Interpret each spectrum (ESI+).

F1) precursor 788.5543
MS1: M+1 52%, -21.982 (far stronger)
55.054 58 C4H7+
57.070 28
67.054 94 C5H7+
69.034 34
69.070 73 C5H9+
71.073 87
71.086 37
79.054 101 C6H7+
81.051 37
81.054 23
81.070 81 C6H9+
86.034 25
86.096 347 C5H12N+
91.054 52 C7H7+
93.070 79 C7H9+
95.086 68 C7H11+
97.065 35
107.086 26
109.101 37
121.101 29
125.000 29
146.982 406 C2H5NaO4P+
184.073 146
279.267 49 C19H35O+
303.743 42
303.763 55
329.078 24
357.144 24
561.702 25
583.506 46
605.489 269
692.656 27
729.408 38
729.482 999 C41H71NaO7P+ (C3H9N lost)
764.852 28
788.554 430 C44H80NNaO7P+ precursor
-> Likely the lipid PC O-36:5 (C44H80NO7P, [M+Na]+). Retention 11.8 min. Energy setting: 40.

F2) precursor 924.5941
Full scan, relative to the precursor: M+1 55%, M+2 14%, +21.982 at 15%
67.054 95 C5H7+
69.070 31
71.086 60 C5H11+
79.054 91 C6H7+
81.070 100 C6H9+
83.086 21
85.101 51 C6H13+
86.060 40
91.054 158 C7H7+
93.070 77 C7H9+
95.049 47 C6H7O+
95.085 71 C7H11+
98.060 21
105.070 56 C8H9+
109.101 27
117.070 52 C9H9+
119.086 40 C9H11+
122.060 54 C7H8NO+
129.070 33
131.085 58 C10H11+
133.101 27
140.071 30
145.101 26
158.081 118 C7H12NO3+
159.117 22
176.092 50 C7H14NO4+
220.037 99 C7H11NO5P+
274.068 23
303.743 22
303.764 25
341.305 21
651.534 999
-> Best ion formula, uncertain: C50H87NO12P+. Retention 11.8 min. Energy setting: 40.

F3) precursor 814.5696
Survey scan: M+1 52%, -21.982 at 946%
57.034 23
57.070 62 C4H9+
71.073 45
71.086 82 C5H11+
83.942 29
83.945 21
85.101 39
86.096 261 C5H12N+
146.982 138 C2H5NaO4P+
303.753 51
609.523 68
631.505 243
673.514 37
755.496 999 C43H73NaO7P+ (C3H9N lost)
771.493 22
814.572 397 C46H82NNaO7P+ precursor
-> Likely the lipid PC O-38:6 (C46H82NO7P, [M+Na]+). Retention 11.8 min. Energy setting: 40.

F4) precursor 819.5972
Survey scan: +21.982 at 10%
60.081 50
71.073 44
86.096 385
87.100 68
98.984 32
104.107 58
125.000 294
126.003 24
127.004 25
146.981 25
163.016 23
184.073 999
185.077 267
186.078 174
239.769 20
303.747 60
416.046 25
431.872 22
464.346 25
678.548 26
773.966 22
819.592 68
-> Low-mass fragments fit 104.107 C5H14NO+, 86.096 C5H12N+. No formula scored well. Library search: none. Retention 11.8 min. Energy setting: 40.

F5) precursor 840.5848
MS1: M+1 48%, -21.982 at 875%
67.054 28
69.070 106 C5H9+
71.073 57
71.086 29
83.085 66 C6H11+
86.096 321 C5H12N+
91.054 26
97.101 40
146.982 140 C2H5NaO4P+
184.074 26
303.741 21
303.762 27
635.538 75
657.521 260
781.512 999 C45H75NaO7P+ (C3H9N lost)
840.585 380 C48H84NNaO7P+ precursor
-> Likely the lipid PC O-40:7 (C48H84NO7P, [M+Na]+). Retention 11.9 min. Energy setting: 40.

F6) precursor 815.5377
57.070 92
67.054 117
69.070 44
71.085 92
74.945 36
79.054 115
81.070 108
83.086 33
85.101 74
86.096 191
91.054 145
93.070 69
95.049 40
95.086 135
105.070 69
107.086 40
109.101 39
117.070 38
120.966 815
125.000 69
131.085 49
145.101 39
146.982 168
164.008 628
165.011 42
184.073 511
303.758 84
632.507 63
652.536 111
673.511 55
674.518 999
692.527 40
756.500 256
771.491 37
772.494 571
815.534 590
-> Composition C45H78NNaO8P+; not identified further. What was isolated is the M+1 isotope of that ion. The spectrum may be mixed. Retention 12.0 min. Energy setting: 40.

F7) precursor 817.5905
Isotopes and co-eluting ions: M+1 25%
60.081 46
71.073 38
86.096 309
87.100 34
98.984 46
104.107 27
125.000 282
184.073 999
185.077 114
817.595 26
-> Best ion formula, uncertain: C48H83NO7P+. Class: Glycerophospholipids. What was isolated is the M+1 isotope of that ion. Retention 11.7 min. Energy setting: 40.

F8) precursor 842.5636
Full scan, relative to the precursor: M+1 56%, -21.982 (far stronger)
67.054 78 C5H7+
71.073 117
71.086 74 C5H11+
79.054 65 C6H7+
81.070 71 C6H9+
86.096 490 C5H12N+
91.054 134 C7H7+
93.070 38
95.086 48 C7H11+
105.070 68 C8H9+
117.070 46 C9H9+
125.000 57
131.085 45 C10H11+
146.982 318 C2H5NaO4P+
184.073 181
259.854 35
285.880 33
303.744 81
303.764 61
409.148 33
552.886 32
555.453 32
637.516 65
659.500 999
783.492 699 C44H73NaO8P+ (C3H9N lost)
842.566 519 C47H82NNaO8P+ precursor
-> Best ion formula, uncertain: C47H82NNaO8P+. Retention 11.7 min. Energy setting: 40.

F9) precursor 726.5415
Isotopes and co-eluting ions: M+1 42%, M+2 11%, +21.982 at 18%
55.054 78 C4H7+
67.054 104 C5H7+
69.070 90 C5H9+
70.898 39
74.050 40
81.070 220 C6H9+
90.864 41
91.054 81 C7H7+
92.907 40
93.070 65 C7H9+
95.086 196 C7H11+
109.101 50 C8H13+
125.025 46
161.132 50 C12H17+
184.073 104
213.992 43
234.119 37
260.800 50
264.816 45
292.298 87 C20H38N+
303.753 213
337.273 999 C21H37O3+
339.289 54 C21H39O3+
390.276 301 C20H41NO4P+
491.358 52
521.675 49
-> Likely formula C41H76NO7P ([M+H]+, ion C41H77NO7P+). Retention 12.0 min. Energy setting: 40.

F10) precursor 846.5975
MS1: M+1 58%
60.081 36
71.073 22
86.096 244 C5H12N+
98.984 32
125.000 180
184.073 999
303.759 22
846.600 27 C49H85NO8P+ precursor
-> Best ion formula, uncertain: C49H85NO8P+. Class: Glycerophospholipids. Retention 11.8 min. Energy setting: 40.

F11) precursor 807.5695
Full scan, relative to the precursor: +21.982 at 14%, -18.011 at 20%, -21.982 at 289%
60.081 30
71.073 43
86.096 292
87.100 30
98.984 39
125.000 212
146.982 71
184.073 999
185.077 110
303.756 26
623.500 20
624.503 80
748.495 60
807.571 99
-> Likely the lipid PC 38:6 (C46H80NO8P, [M+H]+). What was isolated is the M+1 isotope of that ion. Retention 12.0 min. Energy setting: 40.

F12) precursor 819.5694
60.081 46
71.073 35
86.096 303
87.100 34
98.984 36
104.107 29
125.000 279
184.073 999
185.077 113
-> Best ion formula, uncertain: C47H81NO8P+. The spectrum may be mixed. Retention 11.9 min. Energy setting: 40.

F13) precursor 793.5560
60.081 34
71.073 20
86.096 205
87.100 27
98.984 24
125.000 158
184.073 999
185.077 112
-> Best ion formula, uncertain: C45H79NO8P+. The spectrum may be mixed. Retention 11.9 min. Energy setting: 40.

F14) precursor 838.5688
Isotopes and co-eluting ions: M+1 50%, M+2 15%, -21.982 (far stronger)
67.054 108 C5H7+
69.034 57 C4H5O+
69.070 30
71.073 66
79.054 78 C6H7+
81.034 50 C5H5O+
81.070 103 C6H9+
83.085 27
86.096 366 C5H12N+
91.054 89 C7H7+
93.070 69 C7H9+
95.049 42 C6H7O+
95.086 71 C7H11+
105.070 34
107.086 28
109.101 22
119.085 34
121.101 27
133.101 32
146.982 344 C2H5NaO4P+
184.074 79
303.747 42
633.521 29
655.506 282
779.497 999 C45H73NaO7P+ (C3H9N lost)
838.570 420 C48H82NNaO7P+ precursor
-> Tentatively the lipid PC O-40:8 (C48H82NO7P, [M+Na]+). Retention 11.8 min. Energy setting: 40.

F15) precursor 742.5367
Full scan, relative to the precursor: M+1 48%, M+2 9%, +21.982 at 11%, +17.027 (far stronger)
55.054 48 C4H7+
57.070 35
67.054 184 C5H7+
69.070 123 C5H9+
76.971 20
79.054 65 C6H7+
81.070 206 C6H9+
83.085 74 C6H11+
86.097 124 C5H12N+
91.054 22
93.070 63 C7H9+
95.086 194 C7H11+
97.101 53 C7H13+
105.070 23
107.086 31
109.101 60 C8H13+
121.101 48 C9H13+
123.117 34
125.000 64
135.117 46 C10H15+
146.982 30
184.073 464
265.251 24
303.741 37
303.762 35
306.280 29
308.295 27
384.010 21
451.844 22
601.518 999 C37H70NaO4+
601.574 42 C37H77O5+
683.462 25
-> Best ion formula, uncertain: C39H78NNaO8P+. Class: Glycerophospholipids. This ion alone may not settle the call. Retention 11.7 min. Energy setting: 40.

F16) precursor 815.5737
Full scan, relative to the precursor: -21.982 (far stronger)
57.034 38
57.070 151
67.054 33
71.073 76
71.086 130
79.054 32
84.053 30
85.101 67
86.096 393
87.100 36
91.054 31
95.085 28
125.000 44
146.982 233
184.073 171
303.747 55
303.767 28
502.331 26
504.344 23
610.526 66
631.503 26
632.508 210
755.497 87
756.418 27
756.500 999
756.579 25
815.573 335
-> Best ion formula, uncertain: C46H82NNaO7P+. Class: Glycerophospholipids. What was isolated is the M+1 isotope of that ion. Retention 11.8 min. Energy setting: 40.

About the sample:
Organism or sample type: Homo sapiens
Acquired on: Thermo Q Exactive HF-X Orbitrap
Treatment: beta-glucan
Material: monocytes (cultured cells)
Method: reversed phase C18, positive mode
Sample: sample source: Cultured cells; chromatography: Reversed phase; ACQUITY UPLC BEH C18 (100 x 2.1mm,1.7um)
Dataset: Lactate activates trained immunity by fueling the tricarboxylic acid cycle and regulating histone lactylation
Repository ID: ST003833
